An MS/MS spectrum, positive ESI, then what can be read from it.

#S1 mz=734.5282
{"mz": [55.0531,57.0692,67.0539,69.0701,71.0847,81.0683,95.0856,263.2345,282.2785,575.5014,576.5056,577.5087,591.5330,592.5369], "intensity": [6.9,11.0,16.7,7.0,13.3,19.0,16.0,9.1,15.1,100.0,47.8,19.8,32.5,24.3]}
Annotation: By mass alone: 95.0856 C7H11+, 71.0847 C5H11+, 69.0701 C5H9+, 67.0539 C5H7+, 57.0692 C4H9+. No confident formula. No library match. RT = 20.0 min

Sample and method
Sample origin: Pseudomonas aeruginosa
Instrument: timsTOF Pro
Strain: isolate ZG316717
Material: bacterial cell pellet
Method: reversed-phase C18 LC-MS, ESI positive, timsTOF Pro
Medium: LB medium
Time: grown to OD600 about 2
Extract: methanol
Project: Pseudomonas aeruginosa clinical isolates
Keywords: Pseudomonas aeruginosa
Repository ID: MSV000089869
